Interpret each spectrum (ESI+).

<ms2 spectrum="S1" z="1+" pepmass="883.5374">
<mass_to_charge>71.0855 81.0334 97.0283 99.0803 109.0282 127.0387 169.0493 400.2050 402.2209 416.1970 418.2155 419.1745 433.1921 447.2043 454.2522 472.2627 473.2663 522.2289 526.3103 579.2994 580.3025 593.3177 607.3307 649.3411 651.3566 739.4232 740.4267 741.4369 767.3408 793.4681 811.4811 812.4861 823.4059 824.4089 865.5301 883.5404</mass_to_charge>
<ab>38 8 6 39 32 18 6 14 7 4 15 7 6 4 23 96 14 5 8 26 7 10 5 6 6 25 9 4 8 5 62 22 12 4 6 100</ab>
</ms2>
By mass alone: 169.0493 C8H9O4+, 127.0387 C6H7O3+, 109.0282 C6H5O2+, 99.0803 C6H11O+, 97.0283 C5H5O2+, 81.0334 C5H5O+, 71.0855 C5H11+. No confident formula. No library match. RT = 8.7 min

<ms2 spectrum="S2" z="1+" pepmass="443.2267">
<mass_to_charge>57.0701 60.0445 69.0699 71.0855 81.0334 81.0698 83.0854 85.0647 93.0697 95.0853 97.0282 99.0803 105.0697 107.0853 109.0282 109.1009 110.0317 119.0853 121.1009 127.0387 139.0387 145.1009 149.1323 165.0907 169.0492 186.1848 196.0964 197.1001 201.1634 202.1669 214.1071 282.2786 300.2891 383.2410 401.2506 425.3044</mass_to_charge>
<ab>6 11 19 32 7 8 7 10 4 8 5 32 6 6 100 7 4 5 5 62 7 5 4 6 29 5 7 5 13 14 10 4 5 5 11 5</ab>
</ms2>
Ion formula probably C22H35O9+. RT = 8.6 min.
Peak assignments: 57.0701 C4H9+; 69.0699 C5H9+; 71.0855 C5H11+; 81.0334 C5H5O+; 81.0698 C6H9+; 83.0854 C6H11+; 85.0647 C5H9O+; 95.0853 C7H11+; 97.0282 C5H5O2+; 99.0803 C6H11O+; 105.0697 C8H9+; 107.0853 C8H11+; 109.0282 C6H5O2+; 109.1009 C8H13+; 119.0853 C9H11+; 121.1009 C9H13+; 127.0387 C6H7O3+; 139.0387 C7H7O3+; 145.1009 C11H13+; 149.1323 C11H17+; 165.0907 C10H13O2+; 169.0492 C8H9O4+; 201.1634 C15H21+

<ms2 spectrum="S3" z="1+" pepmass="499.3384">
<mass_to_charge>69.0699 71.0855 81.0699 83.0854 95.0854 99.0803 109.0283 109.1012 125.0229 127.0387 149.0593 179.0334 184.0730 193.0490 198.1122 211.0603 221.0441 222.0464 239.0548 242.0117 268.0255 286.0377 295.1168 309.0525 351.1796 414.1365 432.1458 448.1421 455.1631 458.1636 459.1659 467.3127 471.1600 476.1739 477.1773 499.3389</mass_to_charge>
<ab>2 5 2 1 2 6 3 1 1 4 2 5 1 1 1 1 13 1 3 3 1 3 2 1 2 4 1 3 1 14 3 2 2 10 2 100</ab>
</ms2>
Ion formula probably C29H48NaO5+. A better scan would help confirm this. RT = 8.6 min

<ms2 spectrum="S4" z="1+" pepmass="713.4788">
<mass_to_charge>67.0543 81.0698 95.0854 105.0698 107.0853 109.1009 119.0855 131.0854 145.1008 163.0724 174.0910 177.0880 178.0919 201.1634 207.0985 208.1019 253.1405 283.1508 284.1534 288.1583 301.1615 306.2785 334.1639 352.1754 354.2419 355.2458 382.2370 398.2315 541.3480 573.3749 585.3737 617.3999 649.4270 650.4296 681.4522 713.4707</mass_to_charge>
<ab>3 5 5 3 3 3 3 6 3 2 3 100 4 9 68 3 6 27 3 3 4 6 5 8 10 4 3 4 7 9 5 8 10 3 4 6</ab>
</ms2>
By mass alone: 131.0854 C10H11+, 81.0698 C6H9+. No confident formula. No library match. RT = 8.7 min

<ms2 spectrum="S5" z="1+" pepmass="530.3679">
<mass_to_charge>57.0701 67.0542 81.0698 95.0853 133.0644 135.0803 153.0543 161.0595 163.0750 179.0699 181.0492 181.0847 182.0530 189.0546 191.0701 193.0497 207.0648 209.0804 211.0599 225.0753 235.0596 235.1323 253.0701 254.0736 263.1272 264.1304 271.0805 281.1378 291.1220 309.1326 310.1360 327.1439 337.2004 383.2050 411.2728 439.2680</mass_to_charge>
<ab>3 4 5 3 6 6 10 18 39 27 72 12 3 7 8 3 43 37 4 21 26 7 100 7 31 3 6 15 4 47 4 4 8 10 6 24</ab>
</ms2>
C28H52NO8+; most likely C28H48O8 as [M+NH4]+. No structure assigned. RT = 8.7 min.
Peak assignments: 81.0698 C6H9+; 133.0644 C9H9O+; 135.0803 C9H11O+; 153.0543 C8H9O3+; 161.0595 C10H9O2+; 163.0750 C10H11O2+; 179.0699 C10H11O3+; 181.0492 C9H9O4+; 181.0847 C10H13O3+; 189.0546 C11H9O3+; 191.0701 C11H11O3+; 207.0648 C11H11O4+; 209.0804 C11H13O4+; 211.0599 C10H11O5+; 225.0753 C11H13O5+; 235.0596 C12H11O5+; 235.1323 C14H19O3+; 253.0701 C12H13O6+; 263.1272 C15H19O4+; 271.0805 C12H15O7+; 281.1378 C15H21O5+; 291.1220 C16H19O5+; 411.2728 C23H39O6+ (loss of C5H13NO2)

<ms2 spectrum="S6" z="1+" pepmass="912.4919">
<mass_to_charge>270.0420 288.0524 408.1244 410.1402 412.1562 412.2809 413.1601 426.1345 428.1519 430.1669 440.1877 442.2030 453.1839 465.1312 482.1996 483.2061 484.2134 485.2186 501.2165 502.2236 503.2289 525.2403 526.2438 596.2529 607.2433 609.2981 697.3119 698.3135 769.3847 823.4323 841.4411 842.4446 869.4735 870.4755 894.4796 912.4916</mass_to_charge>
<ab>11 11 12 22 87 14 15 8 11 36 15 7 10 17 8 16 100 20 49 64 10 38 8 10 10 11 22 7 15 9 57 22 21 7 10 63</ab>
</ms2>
No confident formula. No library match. RT = 8.7 min

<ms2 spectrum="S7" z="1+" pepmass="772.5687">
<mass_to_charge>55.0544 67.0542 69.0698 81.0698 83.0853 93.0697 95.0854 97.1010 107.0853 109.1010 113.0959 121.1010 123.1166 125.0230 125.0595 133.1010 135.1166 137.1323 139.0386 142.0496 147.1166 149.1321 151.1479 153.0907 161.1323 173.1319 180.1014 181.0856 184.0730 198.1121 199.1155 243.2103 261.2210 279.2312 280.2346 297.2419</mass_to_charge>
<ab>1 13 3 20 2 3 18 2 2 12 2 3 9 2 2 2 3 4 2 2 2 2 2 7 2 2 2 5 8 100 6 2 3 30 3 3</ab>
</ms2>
By mass alone: 123.1166 C9H15+, 109.1010 C8H13+, 95.0854 C7H11+, 81.0698 C6H9+, 67.0542 C5H7+. No confident formula. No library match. RT = 8.6 min

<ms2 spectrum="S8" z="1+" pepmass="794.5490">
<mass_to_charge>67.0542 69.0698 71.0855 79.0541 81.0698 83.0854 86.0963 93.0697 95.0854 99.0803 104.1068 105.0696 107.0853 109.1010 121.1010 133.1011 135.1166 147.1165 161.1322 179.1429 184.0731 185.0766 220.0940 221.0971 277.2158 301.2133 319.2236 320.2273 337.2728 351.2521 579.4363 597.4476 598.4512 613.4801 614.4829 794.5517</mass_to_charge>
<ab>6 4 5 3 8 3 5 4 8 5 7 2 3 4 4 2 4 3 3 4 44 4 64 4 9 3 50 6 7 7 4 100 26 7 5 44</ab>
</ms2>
By mass alone: 104.1068 C5H14NO+, 99.0803 C6H11O+, 95.0854 C7H11+, 81.0698 C6H9+, 71.0855 C5H11+, 67.0542 C5H7+. No confident formula. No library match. RT = 8.7 min

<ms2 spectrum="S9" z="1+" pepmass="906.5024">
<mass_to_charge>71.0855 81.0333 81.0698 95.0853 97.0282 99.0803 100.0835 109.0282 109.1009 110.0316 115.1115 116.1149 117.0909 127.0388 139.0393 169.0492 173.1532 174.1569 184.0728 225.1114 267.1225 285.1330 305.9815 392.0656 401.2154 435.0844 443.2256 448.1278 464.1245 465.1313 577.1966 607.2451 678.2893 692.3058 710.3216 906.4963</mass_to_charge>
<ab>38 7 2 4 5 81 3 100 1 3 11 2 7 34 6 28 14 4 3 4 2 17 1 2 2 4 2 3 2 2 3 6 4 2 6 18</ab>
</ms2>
Ion formula probably C44H76NO18+. RT = 8.6 min.
Peak assignments: 71.0855 C5H11+; 81.0333 C5H5O+; 95.0853 C7H11+; 97.0282 C5H5O2+; 99.0803 C6H11O+; 109.0282 C6H5O2+; 115.1115 C7H15O+; 117.0909 C6H13O2+; 127.0388 C6H7O3+; 139.0393 C7H7O3+; 169.0492 C8H9O4+; 173.1532 C10H21O2+; 225.1114 C12H17O4+; 285.1330 C14H21O6+; 435.0844 C27H15O6+; 607.2451 C23H43O18+; 710.3216 C31H52NO17+ (loss of C13H24O); 906.4963 C44H76NO18+ precursor

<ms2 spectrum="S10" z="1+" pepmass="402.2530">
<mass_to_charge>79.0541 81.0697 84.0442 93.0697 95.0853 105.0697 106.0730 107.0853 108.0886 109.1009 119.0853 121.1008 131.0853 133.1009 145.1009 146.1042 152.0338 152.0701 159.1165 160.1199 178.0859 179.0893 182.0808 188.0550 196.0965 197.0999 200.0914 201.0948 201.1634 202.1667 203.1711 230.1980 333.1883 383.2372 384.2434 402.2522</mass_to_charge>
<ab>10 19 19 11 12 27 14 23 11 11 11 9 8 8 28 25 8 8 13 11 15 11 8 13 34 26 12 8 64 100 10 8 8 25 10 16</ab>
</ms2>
C24H34NO4+; most likely C24H33NO4 as [M+H]+. No structure assigned. What was isolated is the M+2 isotope of that ion. RT = 8.7 min

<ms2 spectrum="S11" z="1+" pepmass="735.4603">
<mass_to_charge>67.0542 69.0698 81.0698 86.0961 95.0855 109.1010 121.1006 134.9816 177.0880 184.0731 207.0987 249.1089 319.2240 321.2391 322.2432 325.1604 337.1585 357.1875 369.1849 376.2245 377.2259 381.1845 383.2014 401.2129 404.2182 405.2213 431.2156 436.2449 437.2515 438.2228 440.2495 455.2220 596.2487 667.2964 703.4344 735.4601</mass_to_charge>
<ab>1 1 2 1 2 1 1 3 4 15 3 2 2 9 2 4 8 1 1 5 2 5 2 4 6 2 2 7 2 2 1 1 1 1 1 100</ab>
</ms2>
By mass alone: 121.1006 C9H13+, 109.1010 C8H13+, 95.0855 C7H11+, 86.0961 C5H12N+, 81.0698 C6H9+, 69.0698 C5H9+, 67.0542 C5H7+. No confident formula. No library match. RT = 8.7 min

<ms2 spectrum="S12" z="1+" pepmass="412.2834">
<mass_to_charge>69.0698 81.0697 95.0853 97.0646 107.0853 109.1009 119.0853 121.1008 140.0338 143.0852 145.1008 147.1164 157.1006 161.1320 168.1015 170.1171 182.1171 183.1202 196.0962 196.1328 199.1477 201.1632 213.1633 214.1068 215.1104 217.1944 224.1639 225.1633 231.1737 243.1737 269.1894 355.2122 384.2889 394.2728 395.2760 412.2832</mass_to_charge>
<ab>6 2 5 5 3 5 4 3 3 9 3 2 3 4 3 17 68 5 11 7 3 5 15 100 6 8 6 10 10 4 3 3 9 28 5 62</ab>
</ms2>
Composition C26H38NO3+; not identified further. Class: Prenol lipids. RT = 8.6 min.
Peak assignments: 69.0698 C5H9+; 95.0853 C7H11+; 97.0646 C6H9O+; 109.1009 C8H13+; 119.0853 C9H11+; 143.0852 C11H11+; 170.1171 C9H16NO2+; 182.1171 C10H16NO2+; 196.0962 C10H14NO3+; 196.1328 C11H18NO2+; 201.1632 C15H21+; 213.1633 C16H21+ (loss of C10H17NO3); 217.1944 C16H25+ (loss of C10H13NO3); 224.1639 C13H22NO2+ (loss of C13H16O); 225.1633 C17H21+ (loss of C9H17NO3); 231.1737 C16H23O+ (loss of C10H15NO2); 243.1737 C17H23O+ (loss of C9H15NO2); 384.2889 C25H38NO2+ (loss of CO); 394.2728 C26H36NO2+ (loss of H2O); 412.2832 C26H38NO3+ precursor

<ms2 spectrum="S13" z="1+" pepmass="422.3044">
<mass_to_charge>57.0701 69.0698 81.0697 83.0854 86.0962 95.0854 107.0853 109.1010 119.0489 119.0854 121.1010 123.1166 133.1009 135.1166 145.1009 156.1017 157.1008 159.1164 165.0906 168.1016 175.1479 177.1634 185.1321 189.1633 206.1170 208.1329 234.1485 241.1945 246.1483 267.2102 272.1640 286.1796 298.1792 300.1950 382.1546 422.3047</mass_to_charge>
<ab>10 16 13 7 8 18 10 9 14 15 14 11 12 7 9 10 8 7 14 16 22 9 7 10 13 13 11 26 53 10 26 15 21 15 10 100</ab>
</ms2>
Ion formula probably C28H40NO2+. RT = 8.6 min.
Peak assignments: 57.0701 C4H9+; 69.0698 C5H9+; 81.0697 C6H9+; 83.0854 C6H11+; 86.0962 C5H12N+; 95.0854 C7H11+; 107.0853 C8H11+; 109.1010 C8H13+; 119.0489 C8H7O+; 119.0854 C9H11+; 121.1010 C9H13+; 123.1166 C9H15+; 133.1009 C10H13+; 135.1166 C10H15+; 145.1009 C11H13+; 156.1017 C8H14NO2+; 157.1008 C12H13+; 159.1164 C12H15+; 165.0906 C10H13O2+; 168.1016 C9H14NO2+; 175.1479 C13H19+; 177.1634 C13H21+; 185.1321 C14H17+; 189.1633 C14H21+; 206.1170 C12H16NO2+; 208.1329 C12H18NO2+; 234.1485 C14H20NO2+ (loss of C14H20); 241.1945 C18H25+ (loss of C10H15NO2); 246.1483 C15H20NO2+ (loss of C13H20); 267.2102 C20H27+ (loss of C8H13NO2); 272.1640 C17H22NO2+ (loss of C11H18); 286.1796 C18H24NO2+ (loss of C10H16); 298.1792 C19H24NO2+ (loss of C9H16); 300.1950 C19H26NO2+ (loss of C9H14); 422.3047 C28H40NO2+ precursor

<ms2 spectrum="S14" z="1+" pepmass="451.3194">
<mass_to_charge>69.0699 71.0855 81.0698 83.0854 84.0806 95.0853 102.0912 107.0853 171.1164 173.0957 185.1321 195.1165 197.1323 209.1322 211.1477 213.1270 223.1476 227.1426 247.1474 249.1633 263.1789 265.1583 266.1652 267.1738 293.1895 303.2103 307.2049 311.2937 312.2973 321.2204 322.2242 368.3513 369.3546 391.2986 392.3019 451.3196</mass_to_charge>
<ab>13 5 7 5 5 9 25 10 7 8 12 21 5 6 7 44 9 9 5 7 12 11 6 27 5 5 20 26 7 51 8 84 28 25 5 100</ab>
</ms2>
Ion formula probably C30H43O3+. RT = 8.6 min.
Peak assignments: 69.0699 C5H9+; 71.0855 C5H11+; 81.0698 C6H9+; 83.0854 C6H11+; 95.0853 C7H11+; 107.0853 C8H11+; 171.1164 C13H15+; 173.0957 C12H13O+; 185.1321 C14H17+; 195.1165 C15H15+; 197.1323 C15H17+; 209.1322 C16H17+; 211.1477 C16H19+; 213.1270 C15H17O+; 223.1476 C17H19+; 227.1426 C16H19O+; 247.1474 C19H19+; 249.1633 C19H21+; 263.1789 C20H23+ (loss of C10H20O3); 265.1583 C19H21O+ (loss of C11H22O2); 267.1738 C19H23O+ (loss of C11H20O2); 293.1895 C21H25O+ (loss of C9H18O2); 303.2103 C23H27+ (loss of C7H16O3); 307.2049 C22H27O+ (loss of C8H16O2); 321.2204 C23H29O+ (loss of C7H14O2); 391.2986 C28H39O+ (loss of C2H4O2); 451.3196 C30H43O3+ precursor

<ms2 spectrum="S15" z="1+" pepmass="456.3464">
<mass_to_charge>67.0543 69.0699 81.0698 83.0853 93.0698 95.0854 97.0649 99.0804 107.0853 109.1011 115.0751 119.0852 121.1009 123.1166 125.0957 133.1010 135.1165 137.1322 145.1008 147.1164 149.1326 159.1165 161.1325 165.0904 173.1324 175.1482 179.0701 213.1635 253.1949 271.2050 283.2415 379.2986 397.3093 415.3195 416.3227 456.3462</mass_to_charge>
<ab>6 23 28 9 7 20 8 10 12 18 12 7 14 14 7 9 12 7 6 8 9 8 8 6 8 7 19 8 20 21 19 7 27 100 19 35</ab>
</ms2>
Ion formula probably C29H46NO3+. RT = 8.7 min.
Peak assignments: 67.0543 C5H7+; 69.0699 C5H9+; 81.0698 C6H9+; 83.0853 C6H11+; 93.0698 C7H9+; 95.0854 C7H11+; 97.0649 C6H9O+; 99.0804 C6H11O+; 107.0853 C8H11+; 109.1011 C8H13+; 115.0751 C6H11O2+; 119.0852 C9H11+; 121.1009 C9H13+; 123.1166 C9H15+; 125.0957 C8H13O+; 133.1010 C10H13+; 135.1165 C10H15+; 137.1322 C10H17+; 145.1008 C11H13+; 147.1164 C11H15+; 149.1326 C11H17+; 159.1165 C12H15+; 161.1325 C12H17+; 165.0904 C10H13O2+; 173.1324 C13H17+; 175.1482 C13H19+; 179.0701 C10H11O3+; 213.1635 C16H21+; 253.1949 C19H25+; 271.2050 C19H27O+ (loss of C10H19NO2); 283.2415 C21H31+ (loss of C8H15NO3); 379.2986 C27H39O+ (loss of C2H7NO2); 397.3093 C27H41O2+ (loss of C2H5NO); 415.3195 C27H43O3+ (loss of C2H3N); 456.3462 C29H46NO3+ precursor

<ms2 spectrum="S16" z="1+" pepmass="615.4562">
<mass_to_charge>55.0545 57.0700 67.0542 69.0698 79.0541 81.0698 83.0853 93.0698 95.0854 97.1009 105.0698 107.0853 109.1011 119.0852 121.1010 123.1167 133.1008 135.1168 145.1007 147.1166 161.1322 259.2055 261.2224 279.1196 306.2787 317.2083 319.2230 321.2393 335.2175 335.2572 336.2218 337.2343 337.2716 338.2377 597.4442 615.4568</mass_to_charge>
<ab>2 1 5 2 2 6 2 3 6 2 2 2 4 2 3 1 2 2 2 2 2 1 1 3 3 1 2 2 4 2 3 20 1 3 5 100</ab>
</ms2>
Ion formula probably C36H64NaO6+. A better scan would help confirm this. RT = 8.8 min.
Peak assignments: 55.0545 C4H7+; 57.0700 C4H9+; 67.0542 C5H7+; 69.0698 C5H9+; 79.0541 C6H7+; 81.0698 C6H9+; 83.0853 C6H11+; 93.0698 C7H9+; 95.0854 C7H11+; 97.1009 C7H13+; 105.0698 C8H9+; 107.0853 C8H11+; 109.1011 C8H13+; 119.0852 C9H11+; 121.1010 C9H13+; 123.1167 C9H15+; 133.1008 C10H13+; 135.1168 C10H15+; 145.1007 C11H13+; 147.1166 C11H15+; 161.1322 C12H17+; 259.2055 C18H27O+; 279.1196 C13H20NaO5+; 317.2083 C18H30NaO3+; 319.2230 C18H32NaO3+; 321.2393 C18H34NaO3+; 335.2175 C18H32NaO4+; 335.2572 C21H35O3+; 337.2343 C18H34NaO4+; 337.2716 C19H38NaO3+; 615.4568 C36H64NaO6+ precursor

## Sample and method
Species: Alternaria
Mass spectrometer: Q Exactive
Extract: ethyl acetate
Time: 3 weeks
Method: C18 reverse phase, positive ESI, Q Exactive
Material: fungal culture extract
Project: Chemical and Genetic Fungal Diversity
